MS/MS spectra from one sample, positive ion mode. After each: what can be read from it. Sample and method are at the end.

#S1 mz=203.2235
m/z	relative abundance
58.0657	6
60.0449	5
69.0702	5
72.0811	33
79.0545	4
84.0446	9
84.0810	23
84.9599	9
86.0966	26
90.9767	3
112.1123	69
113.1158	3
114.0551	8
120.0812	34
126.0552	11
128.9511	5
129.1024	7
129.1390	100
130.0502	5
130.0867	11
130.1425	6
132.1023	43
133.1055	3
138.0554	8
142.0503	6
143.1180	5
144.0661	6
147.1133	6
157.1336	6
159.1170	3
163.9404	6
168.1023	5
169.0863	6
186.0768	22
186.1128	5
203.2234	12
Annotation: Likely Spermine, NCCCNCCCCNCCCN (C10H26N4, [M+H]+). Retention time: 0.8 min.

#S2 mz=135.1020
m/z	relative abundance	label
55.9349	4
59.0497	3
73.0651	100	C4H9O+ (*CCOCC)
74.0240	6
74.0684	6
88.0395	4
89.0598	14	C4H9O2+
90.9478	4
91.0543	30
91.8897	4
94.0652	3
95.0605	8
97.0077	4
107.0491	4
107.0857	4
108.0444	3
108.0810	4
Annotation: Likely 2-(2-Ethoxyethoxy)ethanol, CCOCCOCCO (C6H14O3, [M+H]+). Retention time: 0.8 min.
Chance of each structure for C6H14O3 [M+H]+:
- 2-(2-Ethoxyethoxy)ethanol, CCOCCOCCO 79%
- something else 21%

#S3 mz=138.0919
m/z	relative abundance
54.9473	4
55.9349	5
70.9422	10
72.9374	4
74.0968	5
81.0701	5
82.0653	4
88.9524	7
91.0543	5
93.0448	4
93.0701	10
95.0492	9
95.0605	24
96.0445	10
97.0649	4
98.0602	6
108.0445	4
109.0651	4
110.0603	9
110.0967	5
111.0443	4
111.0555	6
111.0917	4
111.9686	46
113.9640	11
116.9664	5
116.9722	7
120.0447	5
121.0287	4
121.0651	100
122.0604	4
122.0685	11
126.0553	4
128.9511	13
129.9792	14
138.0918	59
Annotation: Likely Tyramine, NCCc1ccc(O)cc1 (C8H11NO, [M+H]+). Retention time: 0.8 min.

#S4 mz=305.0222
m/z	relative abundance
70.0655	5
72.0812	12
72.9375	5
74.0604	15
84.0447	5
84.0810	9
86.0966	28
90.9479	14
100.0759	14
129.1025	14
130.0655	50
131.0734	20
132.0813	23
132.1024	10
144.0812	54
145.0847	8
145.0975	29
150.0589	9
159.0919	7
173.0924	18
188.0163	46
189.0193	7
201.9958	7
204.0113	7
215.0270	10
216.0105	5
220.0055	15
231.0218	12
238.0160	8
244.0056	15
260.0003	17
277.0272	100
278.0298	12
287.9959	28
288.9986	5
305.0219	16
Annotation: Probably not a sample metabolite as such: iron adduct ion, FeC12H13N2O4+. This scan alone may not settle the call. Retention time: 1.0 min.

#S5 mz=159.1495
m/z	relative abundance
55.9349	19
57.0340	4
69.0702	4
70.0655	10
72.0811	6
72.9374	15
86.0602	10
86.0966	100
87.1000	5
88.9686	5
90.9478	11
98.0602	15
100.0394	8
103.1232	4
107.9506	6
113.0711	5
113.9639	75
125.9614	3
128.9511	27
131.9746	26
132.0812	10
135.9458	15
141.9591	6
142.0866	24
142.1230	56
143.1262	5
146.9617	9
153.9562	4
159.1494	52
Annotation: Likely C3:0 Cadaverine, CCC(=O)NCCCCCN (C8H18N2O, [M+H]+). Much of the strong signal is not assigned to this ion. Retention time: 0.4 min.

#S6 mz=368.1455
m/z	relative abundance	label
57.0618	3
60.0448	5	C2H6NO+
70.0655	4
80.8777	4
84.0810	12	C5H10N+
86.0966	4
87.0555	11	C3H7N2O+
91.8889	4
105.0700	7	C8H9+
110.0716	17	C5H8N3+
111.0747	4
116.0710	12	C5H10NO2+
120.0811	47	C8H10N+
127.0872	5	C6H11N2O+
129.1024	6	C6H13N2O+
130.0868	5	C6H12NO2+
136.0763	6	C8H10NO+
139.9991	4
144.0813	5	C10H10N+
155.0432	5
162.0918	11	C10H12NO+
181.0974	5	C9H13N2O2+
182.8300	4
207.1132	100	C11H15N2O2+
208.1167	12
209.1399	7
235.1084	18	C12H15N2O3+
237.1341	6
256.0906	10
257.7117	4
306.1810	5
313.1225	4
316.6982	5
Annotation: [M+H]+ of C16H21N3O7; probably Ser-Phe-Asp, NC(CO)C(=O)NC(Cc1ccccc1)C(=O)NC(CC(=O)O)C(=O)O or a near isomer. Retention time: 0.7 min.
Chance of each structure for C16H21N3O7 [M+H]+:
- Ser-Phe-Asp, NC(CO)C(=O)NC(Cc1ccccc1)C(=O)NC(CC(=O)O)C(=O)O 72%
- something else 28%

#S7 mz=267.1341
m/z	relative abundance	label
56.0500	10	C3H6N+
58.0656	3
72.0811	27	C4H10N+
74.0604	100	C3H8NO+
75.0637	3
120.0811	38	C8H10N+
137.0602	23	C8H9O2+
166.0865	56	C9H12NO2+
167.0899	5
179.0707	9	C10H11O3+
221.1288	9	C12H17N2O2+
249.1239	5	C13H17N2O3+
250.1441	45
251.1475	7
267.1339	18	C13H19N2O4+ (precursor)
Annotation: [M+H]+ of C13H18N2O4; probably H-Thr-Phe-OH, CC(O)C(N)C(=O)NC(Cc1ccccc1)C(=O)O or a near isomer. Class: Carboxylic acids and derivatives. Retention time: 1.0 min.
Chance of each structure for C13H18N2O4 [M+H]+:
- H-Thr-Phe-OH, CC(O)C(N)C(=O)NC(Cc1ccccc1)C(=O)O 82%
- something else 18%

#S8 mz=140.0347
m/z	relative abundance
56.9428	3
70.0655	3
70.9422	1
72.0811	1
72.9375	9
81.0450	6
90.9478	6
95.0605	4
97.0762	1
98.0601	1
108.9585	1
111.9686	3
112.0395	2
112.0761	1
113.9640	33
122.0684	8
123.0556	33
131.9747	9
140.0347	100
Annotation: Best ion formula, uncertain: C6H6NO3+. Retention time: 0.4 min.

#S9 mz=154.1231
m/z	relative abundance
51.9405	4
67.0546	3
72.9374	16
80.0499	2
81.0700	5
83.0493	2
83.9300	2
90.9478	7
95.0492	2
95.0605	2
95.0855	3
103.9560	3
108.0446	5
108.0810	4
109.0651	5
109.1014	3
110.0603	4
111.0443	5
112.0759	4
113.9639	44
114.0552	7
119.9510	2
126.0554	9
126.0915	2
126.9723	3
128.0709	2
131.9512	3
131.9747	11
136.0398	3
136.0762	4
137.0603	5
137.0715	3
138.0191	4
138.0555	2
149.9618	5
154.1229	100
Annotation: Best ion formula, uncertain: C9H16NO+. This scan alone may not settle the call. Retention time: 0.7 min.

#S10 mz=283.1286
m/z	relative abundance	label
56.0500	18	C3H6N+
70.0655	69	C4H8N+
72.0811	25	C4H10N+
74.0604	100	C3H8NO+
84.0810	83	C5H10N+
86.0966	24	C5H12N+
89.0598	22	C4H9O2+
98.0602	30	C5H8NO+
110.0716	42
114.1028	18
116.0712	17	C5H10NO2+
120.0811	85	C8H10N+
121.0845	28
130.0866	26	C6H12NO2+
133.0865	17	C6H13O3+
136.0624	18
136.0762	60	C8H10NO+
150.0778	14
151.0618	46
152.0569	32
152.0709	15	C8H10NO2+
153.0409	39
153.1389	18	C9H17N2+
156.0771	24
162.1279	47	C11H16N+
165.0550	34	C9H9O3+
177.1391	16	C11H17N2+
182.0818	63	C9H12NO3+
209.0931	18	C10H13N2O3+
218.1650	15
220.1449	17
223.1445	42
235.1082	17	C12H15N2O3+
237.1965	18
266.1388	37
283.1287	38	C13H19N2O5+ (precursor)
Annotation: Best ion formula, uncertain: C13H19N2O5+. Class: Carboxylic acids and derivatives. Retention time: 0.5 min.
Chance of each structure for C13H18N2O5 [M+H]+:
- Thr-Tyr, CC(O)C(N)C(=O)NC(Cc1ccc(O)cc1)C(=O)O 16%
- something else 84%

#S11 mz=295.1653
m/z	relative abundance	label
69.0704	4
84.0445	18	C4H6NO+
84.0809	5	C5H10N+
86.0966	100	C5H12N+
87.0999	6
102.0552	6	C4H8NO2+
120.0811	40	C8H10N+
121.0847	4
130.0655	4	C9H8N+
136.0763	3
164.0933	6
165.0553	4	C9H9O3+
166.0865	36	C9H12NO2+
182.0817	7	C9H12NO3+
186.0925	3
231.1130	22	C13H15N2O2+
232.1170	3
277.1186	14
Annotation: [M+H]+ of C15H22N2O4; a weak lead is H-Leu-Tyr-OH, CC(C)CC(N)C(=O)NC(Cc1ccc(O)cc1)C(=O)O or something close to it. Class: Carboxylic acids and derivatives. Retention time: 1.1 min.
Chance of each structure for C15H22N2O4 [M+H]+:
- H-Leu-Tyr-OH, CC(C)CC(N)C(=O)NC(Cc1ccc(O)cc1)C(=O)O 54%
- Ile-Tyr, CCC(C)C(N)C(=O)NC(Cc1ccc(O)cc1)C(=O)O 11%
- something else 35%

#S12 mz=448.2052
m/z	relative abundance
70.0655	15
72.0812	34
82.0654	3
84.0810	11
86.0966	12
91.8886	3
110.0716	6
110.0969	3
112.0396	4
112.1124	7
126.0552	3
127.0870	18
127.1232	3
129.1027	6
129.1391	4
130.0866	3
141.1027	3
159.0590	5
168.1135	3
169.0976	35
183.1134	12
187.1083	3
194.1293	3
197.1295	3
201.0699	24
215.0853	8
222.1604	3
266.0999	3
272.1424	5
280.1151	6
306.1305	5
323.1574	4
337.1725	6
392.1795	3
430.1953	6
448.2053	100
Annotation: Neutral losses: H2O to 430.1953. Tentative formulas, best first: C26H30N3O2S+ (score 0.64, explains 96%); C20H31N3NaO7+ (score 0.11, explains 93%). Top candidate: [M+H]+ of C26H29N3O2S. Assuming C26H30N3O2S+: assigned ions: 430.1953 C26H28N3OS+, 392.1795 C23H26N3OS+, 323.1574 C20H23N2S+, 306.1305 C20H20NS+, 280.1151 C18H18NS+, 272.1424 C12H22N3O2S+, 266.0999 C17H16NS+, 222.1604 C12H20N3O+, 197.1295 C10H17N2O2+, 194.1293 C10H16N3O+, 183.1134 C9H15N2O2+, 169.0976 C8H13N2O2+, 168.1135 C8H14N3O+, 159.0590 C6H11N2OS+, 141.1027 C7H13N2O+, 130.0866 C6H12NO2+, 129.1391 C7H17N2+, 129.1027 C6H13N2O+, 127.1232 C7H15N2+, 127.0870 C6H11N2O+, 126.0552 C6H8NO2+, 112.1124 C7H14N+, 112.0396 C5H6NO2+, 110.0969 C7H12N+, 110.0716 C5H8N3+, 86.0966 C5H12N+, 84.0810 C5H10N+, 82.0654 C5H8N+, 72.0812 C4H10N+, 70.0655 C4H8N+. Retention time: 0.6 min.

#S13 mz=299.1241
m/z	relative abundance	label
70.0654	30	C4H8N+
72.0812	10	C4H10N+
83.0857	6	C6H11+
84.0809	21	C5H10N+
86.0966	19	C5H12N+
87.0442	27	C4H7O2+
89.0598	23	C4H9O2+
105.0700	7	C8H9+
110.0715	9
112.0760	10	C6H10NO+
116.0709	31	C5H10NO2+
129.1024	6	C6H13N2O+
133.0864	15	C6H13O3+
150.0919	6	C9H12NO+
157.1338	8
160.0395	6	C9H6NO2+
160.0758	15	C10H10NO+
175.0870	6	C10H11N2O+
176.0714	6	C10H10NO2+
178.0865	27	C10H12NO2+
187.1083	18	C8H15N2O3+
194.0819	50	C10H12NO3+
195.0855	6
203.0820	7	C11H11N2O2+
204.0659	14	C11H10NO3+
221.0921	34	C11H13N2O3+
222.0763	100	C11H12NO4+
223.0798	16
236.0923	16	C12H14NO4+
239.1028	38	C11H15N2O4+
240.1059	8
246.0760	36	C13H12NO4+
263.1026	7	C13H15N2O4+
264.0869	63	C13H14NO5+
265.0904	10
283.1747	13
Annotation: Best ion formula, uncertain: C13H19N2O6+. Retention time: 0.8 min.
Chance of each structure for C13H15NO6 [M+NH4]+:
- O=C(O)CCc1cc(O)c2n(c1=O)C(C(=O)O)CCC2 16%
- something else 84%

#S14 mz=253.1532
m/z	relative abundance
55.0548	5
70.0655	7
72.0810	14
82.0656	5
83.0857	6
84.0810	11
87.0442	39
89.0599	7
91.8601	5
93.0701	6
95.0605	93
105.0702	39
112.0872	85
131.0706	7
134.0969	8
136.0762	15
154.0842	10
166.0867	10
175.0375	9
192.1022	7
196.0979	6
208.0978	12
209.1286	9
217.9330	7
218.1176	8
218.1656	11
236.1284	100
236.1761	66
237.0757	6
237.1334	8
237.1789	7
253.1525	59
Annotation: Best ion formula, uncertain: C11H22N2NaO3+. This scan alone may not settle the call. Retention time: 1.1 min.

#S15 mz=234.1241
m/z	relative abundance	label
58.0657	12	C3H8N+
59.8886	4
72.0811	21	C4H10N+
72.9729	5
74.0604	16	C3H8NO+
84.0809	11	C5H10N+
86.0966	14	C5H12N+
88.0218	12
89.0894	5
91.8899	8
102.9419	6
104.0711	5	C4H10NO2+
107.0494	16	C7H7O+
110.0714	9	C5H8N3+
111.0443	10	C6H7O2+
113.9640	16
119.0859	8	C9H11+
130.0871	7	C6H12NO2+
159.1171	7
164.1074	35	C10H14NO+
170.0635	10
175.1118	9
179.1075	9	C11H15O2+
189.1283	7
193.9304	10
215.1751	6
234.1238	100	C12H16N3O2+ (precursor)
Annotation: Best ion formula, uncertain: C12H16N3O2+. Retention time: 1.1 min.

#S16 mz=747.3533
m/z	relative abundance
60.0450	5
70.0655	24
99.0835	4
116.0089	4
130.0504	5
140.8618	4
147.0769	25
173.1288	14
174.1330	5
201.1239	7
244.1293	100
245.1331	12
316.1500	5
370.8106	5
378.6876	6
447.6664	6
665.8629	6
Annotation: Fragments with one fitting formula: 173.1288 C8H17N2O2+, 147.0769 C5H11N2O3+, 130.0504 C5H8NO3+, 70.0655 C4H8N+. Commonly read as 70.0655 (proline immonium), though other structures fit. Retention time: 1.2 min.

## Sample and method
Organism: Homo sapiens
Instrument: Q Exactive
Preparation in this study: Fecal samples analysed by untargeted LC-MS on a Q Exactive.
Clinical group: inflammatory bowel disease
Material: feces
Dataset: IBD Stool Samples Metabolomics
Keywords: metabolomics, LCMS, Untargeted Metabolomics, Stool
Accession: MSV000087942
